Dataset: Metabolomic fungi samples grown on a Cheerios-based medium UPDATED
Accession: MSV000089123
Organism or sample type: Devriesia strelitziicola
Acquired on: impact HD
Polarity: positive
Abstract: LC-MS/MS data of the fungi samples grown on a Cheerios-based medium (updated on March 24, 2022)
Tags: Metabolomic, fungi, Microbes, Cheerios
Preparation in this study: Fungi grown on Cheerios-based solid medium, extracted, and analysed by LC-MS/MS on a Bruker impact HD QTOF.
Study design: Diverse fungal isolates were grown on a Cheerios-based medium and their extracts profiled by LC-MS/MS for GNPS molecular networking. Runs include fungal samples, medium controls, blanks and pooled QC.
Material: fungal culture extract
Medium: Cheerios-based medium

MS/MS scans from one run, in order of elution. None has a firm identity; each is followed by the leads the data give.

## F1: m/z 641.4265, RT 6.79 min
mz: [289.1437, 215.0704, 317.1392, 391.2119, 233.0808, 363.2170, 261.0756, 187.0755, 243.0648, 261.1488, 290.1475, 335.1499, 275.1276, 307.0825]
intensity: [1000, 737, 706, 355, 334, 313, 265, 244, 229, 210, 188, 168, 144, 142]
label: ["C17H21O4+", "C13H11O3+", "C18H21O5+", null, "C13H13O4+", "C21H31O5+", "C14H13O5+", "C12H11O2+", "C14H11O4+", "C16H21O3+", null, "C18H23O6+", "C16H19O4+", null]
Interpretation: Ion C35H61O10+, likely [M+H]+ of C35H60O10; structure open. This ion alone may not settle the call.

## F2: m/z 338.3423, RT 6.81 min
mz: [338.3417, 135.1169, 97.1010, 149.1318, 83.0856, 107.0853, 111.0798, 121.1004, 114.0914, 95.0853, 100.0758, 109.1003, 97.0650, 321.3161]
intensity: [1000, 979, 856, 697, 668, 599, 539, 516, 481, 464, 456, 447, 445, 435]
label: ["precursor", "C10H15+", "C7H13+", "C11H17+", "C6H11+", "C8H11+", "C7H11O+", "C9H13+", "C6H12NO+", "C7H11+", "C5H10NO+", "C8H13+", "C6H9O+", "C22H41O+ (loss of NH3)"]
Interpretation: Ion C22H44NO+, likely [M+H]+ of C22H43NO; structure open. Class: Fatty Acyls.

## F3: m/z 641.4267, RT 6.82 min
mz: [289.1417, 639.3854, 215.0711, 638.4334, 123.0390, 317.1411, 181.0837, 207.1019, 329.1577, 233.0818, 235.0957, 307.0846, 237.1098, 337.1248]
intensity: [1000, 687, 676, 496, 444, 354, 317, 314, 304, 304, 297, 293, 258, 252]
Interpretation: Tentative composition C35H61O10+. This ion alone may not settle the call.

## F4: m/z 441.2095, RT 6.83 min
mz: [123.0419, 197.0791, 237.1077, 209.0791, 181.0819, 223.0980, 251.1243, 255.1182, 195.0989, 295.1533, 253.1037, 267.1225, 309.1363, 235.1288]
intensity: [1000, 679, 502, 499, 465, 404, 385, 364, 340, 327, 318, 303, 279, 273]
label: [null, "C8H14NaO4+", null, null, null, null, "C12H20NaO4+", null, "C9H16NaO3+", "C16H23O5+", "C11H18NaO5+", "C14H19O5+", null, null]
Interpretation: Ion C20H34NaO9+, likely [M+Na]+ of C20H34O9; structure open. A better scan would help confirm this.

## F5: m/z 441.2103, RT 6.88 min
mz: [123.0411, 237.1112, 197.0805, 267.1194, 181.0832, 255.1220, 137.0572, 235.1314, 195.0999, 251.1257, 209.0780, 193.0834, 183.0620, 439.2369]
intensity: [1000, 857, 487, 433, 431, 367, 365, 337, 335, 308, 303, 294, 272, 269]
label: [null, null, "C10H13O4+", "C12H20NaO5+", null, "C13H19O5+", null, null, "C9H16NaO3+", "C12H20NaO4+", null, "C9H14NaO3+", "C7H12NaO4+", null]
Interpretation: Ion C20H34NaO9+, likely [M+Na]+ of C20H34O9; structure open. A better scan would help confirm this.

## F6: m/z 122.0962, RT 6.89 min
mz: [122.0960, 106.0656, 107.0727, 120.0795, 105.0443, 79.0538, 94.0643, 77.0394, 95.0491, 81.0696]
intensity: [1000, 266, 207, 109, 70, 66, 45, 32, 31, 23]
label: ["precursor", "C7H8N+ (loss of CH4)", "C7H9N+•", null, null, "C6H7+ (loss of C2H5N)", "C6H8N+ (loss of C2H4)", "C6H5+ (loss of C2H7N)", null, "C6H9+ (loss of C2H3N)"]
Interpretation: Ion C8H12N+, likely [M+H]+ of C8H11N; structure open.
Candidates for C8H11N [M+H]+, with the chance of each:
- 2,4,6-Trimethylpyridine, Cc1cc(C)nc(C)c1: 0.21
- 3,5-Xylidine, Cc1cc(C)cc(N)c1: 0.04
- 2,3-Xylidine, Cc1cccc(N)c1C: 0.03
- 2,4-Dimethylaniline, Cc1ccc(N)c(C)c1: 0.03
- not listed: 0.69

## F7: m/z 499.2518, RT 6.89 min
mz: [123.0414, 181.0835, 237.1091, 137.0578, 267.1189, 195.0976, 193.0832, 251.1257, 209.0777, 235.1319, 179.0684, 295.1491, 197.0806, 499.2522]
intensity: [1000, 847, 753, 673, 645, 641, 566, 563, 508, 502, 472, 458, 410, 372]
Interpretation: No confident match or formula.

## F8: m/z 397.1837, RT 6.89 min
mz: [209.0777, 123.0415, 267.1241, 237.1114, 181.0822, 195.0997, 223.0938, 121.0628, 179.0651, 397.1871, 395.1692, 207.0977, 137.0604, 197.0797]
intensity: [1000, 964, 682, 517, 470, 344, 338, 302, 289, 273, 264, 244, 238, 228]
label: [null, null, null, null, null, "C9H16NaO3+", "C10H16NaO4+", "C6H10NaO+", null, "precursor", null, null, null, null]
Interpretation: Ion C18H30NaO8+, likely [M+Na]+ of C18H30O8; structure open. A better scan would help confirm this.

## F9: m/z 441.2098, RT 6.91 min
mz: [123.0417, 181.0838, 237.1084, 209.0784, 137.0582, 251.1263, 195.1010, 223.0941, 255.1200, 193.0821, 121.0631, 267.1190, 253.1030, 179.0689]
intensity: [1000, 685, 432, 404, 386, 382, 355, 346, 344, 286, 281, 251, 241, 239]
label: [null, null, null, null, null, null, "C11H15O3+", "C10H16NaO4+", "C11H20NaO5+", null, "C6H10NaO+", null, null, null]
Interpretation: Ion C20H34NaO9+, likely [M+Na]+ of C20H34O9; structure open. A better scan would help confirm this.

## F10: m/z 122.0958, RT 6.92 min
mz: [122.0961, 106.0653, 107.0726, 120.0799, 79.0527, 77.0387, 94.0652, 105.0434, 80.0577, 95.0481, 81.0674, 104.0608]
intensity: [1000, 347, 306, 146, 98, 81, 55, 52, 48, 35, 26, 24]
label: ["precursor", "C7H8N+ (loss of CH4)", "C7H9N+•", null, null, "C6H5+ (loss of C2H7N)", "C6H8N+ (loss of C2H4)", null, null, null, null, null]
Interpretation: Ion C8H12N+, likely [M+H]+ of C8H11N; structure open.
Candidates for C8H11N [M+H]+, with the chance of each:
- 2,4,6-Trimethylpyridine, Cc1cc(C)nc(C)c1: 0.21
- 3,5-Xylidine, Cc1cc(C)cc(N)c1: 0.04
- 2,3-Xylidine, Cc1cccc(N)c1C: 0.03
- 2,4-Dimethylaniline, Cc1ccc(N)c(C)c1: 0.03
- not listed: 0.69

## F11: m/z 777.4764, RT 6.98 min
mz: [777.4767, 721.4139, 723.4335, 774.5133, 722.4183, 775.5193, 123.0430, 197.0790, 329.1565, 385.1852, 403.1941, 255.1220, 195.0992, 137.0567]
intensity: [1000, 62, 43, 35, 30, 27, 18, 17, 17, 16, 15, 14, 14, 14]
label: ["precursor", "C37H62NaO12+ (loss of C4H8)", null, null, null, null, null, "C8H14NaO4+", "C14H26NaO7+", "C19H29O8+", "C17H32NaO9+", "C13H19O5+", "C9H16NaO3+", null]
Interpretation: Tentative composition C41H70NaO12+.

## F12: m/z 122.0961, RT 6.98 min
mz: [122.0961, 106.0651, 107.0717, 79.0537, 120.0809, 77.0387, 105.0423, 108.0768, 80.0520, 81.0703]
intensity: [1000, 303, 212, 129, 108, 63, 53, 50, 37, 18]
label: ["precursor", "C7H8N+ (loss of CH4)", null, "C6H7+ (loss of C2H5N)", null, "C6H5+ (loss of C2H7N)", null, null, null, "C6H9+ (loss of C2H3N)"]
Interpretation: Ion C8H12N+, likely [M+H]+ of C8H11N; structure open.
Candidates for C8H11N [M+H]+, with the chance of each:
- 2,4,6-Trimethylpyridine, Cc1cc(C)nc(C)c1: 0.21
- 3,5-Xylidine, Cc1cc(C)cc(N)c1: 0.04
- 2,3-Xylidine, Cc1cccc(N)c1C: 0.03
- 2,4-Dimethylaniline, Cc1ccc(N)c(C)c1: 0.03
- not listed: 0.69

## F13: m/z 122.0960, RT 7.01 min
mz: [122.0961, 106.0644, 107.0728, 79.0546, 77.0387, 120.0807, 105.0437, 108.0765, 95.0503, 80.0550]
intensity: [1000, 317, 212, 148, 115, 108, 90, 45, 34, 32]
label: ["precursor", "C7H8N+ (loss of CH4)", "C7H9N+•", "C6H7+ (loss of C2H5N)", "C6H5+ (loss of C2H7N)", null, null, null, null, null]
Interpretation: Ion C8H12N+, likely [M+H]+ of C8H11N; structure open.
Candidates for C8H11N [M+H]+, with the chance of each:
- 2,4,6-Trimethylpyridine, Cc1cc(C)nc(C)c1: 0.21
- 3,5-Xylidine, Cc1cc(C)cc(N)c1: 0.04
- 2,3-Xylidine, Cc1cccc(N)c1C: 0.03
- 2,4-Dimethylaniline, Cc1ccc(N)c(C)c1: 0.03
- not listed: 0.69

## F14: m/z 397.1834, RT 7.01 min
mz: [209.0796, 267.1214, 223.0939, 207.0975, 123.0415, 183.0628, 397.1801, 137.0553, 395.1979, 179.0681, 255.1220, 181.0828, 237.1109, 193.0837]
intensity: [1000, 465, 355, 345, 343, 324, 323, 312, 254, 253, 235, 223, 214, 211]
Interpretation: Composition C18H30NaO8+; not identified further. A better scan would help confirm this.

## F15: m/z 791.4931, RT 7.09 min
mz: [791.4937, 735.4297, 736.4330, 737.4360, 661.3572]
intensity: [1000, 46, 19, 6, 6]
label: ["precursor", "C38H64NaO12+ (loss of C4H8)", null, null, "C34H54NaO11+"]
Interpretation: Tentative composition C42H72NaO12+. A better scan would help confirm this.

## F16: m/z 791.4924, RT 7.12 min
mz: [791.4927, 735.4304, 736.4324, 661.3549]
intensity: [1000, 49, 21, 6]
label: ["precursor", "C38H64NaO12+ (loss of C4H8)", null, "C34H54NaO11+"]
Interpretation: Tentative composition C42H72NaO12+. A better scan would help confirm this.

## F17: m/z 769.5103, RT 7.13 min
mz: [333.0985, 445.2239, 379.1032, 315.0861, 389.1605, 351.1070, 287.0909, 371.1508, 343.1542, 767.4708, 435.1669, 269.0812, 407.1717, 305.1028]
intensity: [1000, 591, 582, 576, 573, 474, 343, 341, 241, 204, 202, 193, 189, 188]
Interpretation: Tentative composition C42H73O12+. This ion alone may not settle the call.

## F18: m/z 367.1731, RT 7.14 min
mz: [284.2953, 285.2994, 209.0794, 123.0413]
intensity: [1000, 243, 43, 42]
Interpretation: Tentative composition C17H28NaO7+. The call may need more than this one scan. Much of the strong signal is not assigned to this ion.

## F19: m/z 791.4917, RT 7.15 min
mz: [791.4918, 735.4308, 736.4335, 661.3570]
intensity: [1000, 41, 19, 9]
label: ["precursor", "C38H64NaO12+ (loss of C4H8)", null, "C34H54NaO11+"]
Interpretation: Tentative composition C42H72NaO12+. A better scan would help confirm this.

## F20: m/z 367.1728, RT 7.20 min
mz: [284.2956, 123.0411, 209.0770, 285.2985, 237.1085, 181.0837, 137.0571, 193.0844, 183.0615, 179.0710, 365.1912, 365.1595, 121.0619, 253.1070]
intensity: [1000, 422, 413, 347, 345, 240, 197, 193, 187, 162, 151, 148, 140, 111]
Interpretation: Tentative composition C17H28NaO7+. The call may need more than this one scan.

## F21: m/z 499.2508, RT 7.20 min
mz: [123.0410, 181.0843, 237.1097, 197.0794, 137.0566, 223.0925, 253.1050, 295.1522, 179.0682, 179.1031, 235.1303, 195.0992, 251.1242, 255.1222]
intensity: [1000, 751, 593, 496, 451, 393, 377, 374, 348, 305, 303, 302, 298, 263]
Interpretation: No confident match or formula.

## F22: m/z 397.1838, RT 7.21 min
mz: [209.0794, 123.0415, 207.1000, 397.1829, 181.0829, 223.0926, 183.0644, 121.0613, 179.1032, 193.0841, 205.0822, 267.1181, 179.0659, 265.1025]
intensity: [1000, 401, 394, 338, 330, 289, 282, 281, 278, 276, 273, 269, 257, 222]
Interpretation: Composition C18H30NaO8+; not identified further. A better scan would help confirm this.

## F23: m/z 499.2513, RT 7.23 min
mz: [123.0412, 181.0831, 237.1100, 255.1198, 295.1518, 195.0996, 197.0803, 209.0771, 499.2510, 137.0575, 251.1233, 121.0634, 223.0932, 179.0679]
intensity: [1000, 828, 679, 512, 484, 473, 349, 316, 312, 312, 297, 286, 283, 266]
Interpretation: Not annotated.

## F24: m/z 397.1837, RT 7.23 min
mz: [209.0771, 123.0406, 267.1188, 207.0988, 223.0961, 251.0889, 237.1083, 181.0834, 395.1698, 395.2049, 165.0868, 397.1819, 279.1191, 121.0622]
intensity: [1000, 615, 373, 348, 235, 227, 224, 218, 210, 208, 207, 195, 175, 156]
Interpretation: Composition C18H30NaO8+; not identified further. A better scan would help confirm this.

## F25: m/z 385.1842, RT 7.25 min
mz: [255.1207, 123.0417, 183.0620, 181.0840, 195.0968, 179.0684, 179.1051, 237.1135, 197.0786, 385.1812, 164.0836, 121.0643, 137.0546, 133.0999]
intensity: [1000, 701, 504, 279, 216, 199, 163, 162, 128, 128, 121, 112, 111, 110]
label: ["C11H20NaO5+", null, "C7H12NaO4+", null, null, "C8H12NaO3+", "C9H16NaO2+", null, "C8H14NaO4+", "precursor", "C10H12O2+•", "C8H9O+", null, null]
Interpretation: Tentative composition C17H30NaO8+.

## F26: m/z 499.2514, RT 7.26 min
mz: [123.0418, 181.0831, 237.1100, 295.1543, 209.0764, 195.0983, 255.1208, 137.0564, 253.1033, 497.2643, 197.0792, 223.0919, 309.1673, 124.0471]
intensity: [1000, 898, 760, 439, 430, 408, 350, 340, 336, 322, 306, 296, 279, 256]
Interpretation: Unknown.

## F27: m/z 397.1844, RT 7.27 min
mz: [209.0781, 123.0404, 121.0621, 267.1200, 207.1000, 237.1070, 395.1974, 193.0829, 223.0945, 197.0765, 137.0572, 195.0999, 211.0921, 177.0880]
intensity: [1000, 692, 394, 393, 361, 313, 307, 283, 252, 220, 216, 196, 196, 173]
label: [null, null, "C6H10NaO+", "C12H20NaO5+", "C10H16NaO3+", null, null, "C9H14NaO3+", "C10H16NaO4+", null, null, "C9H16NaO3+", null, "C9H14NaO2+"]
Interpretation: Tentative composition C18H30NaO8+. A better scan would help confirm this.

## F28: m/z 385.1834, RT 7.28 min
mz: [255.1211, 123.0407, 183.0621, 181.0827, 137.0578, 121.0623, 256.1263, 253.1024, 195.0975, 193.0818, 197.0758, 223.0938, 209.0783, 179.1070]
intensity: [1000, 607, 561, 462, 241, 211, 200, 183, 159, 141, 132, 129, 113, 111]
label: ["C11H20NaO5+", null, "C7H12NaO4+", null, null, "C6H10NaO+", null, null, null, null, null, "C10H16NaO4+", null, "C11H15O2+"]
Interpretation: Tentative composition C17H30NaO8+.

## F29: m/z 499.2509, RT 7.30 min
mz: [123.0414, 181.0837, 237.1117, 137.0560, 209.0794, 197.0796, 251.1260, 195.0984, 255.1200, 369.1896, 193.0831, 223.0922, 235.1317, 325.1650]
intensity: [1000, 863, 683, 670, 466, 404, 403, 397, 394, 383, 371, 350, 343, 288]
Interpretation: No annotation.
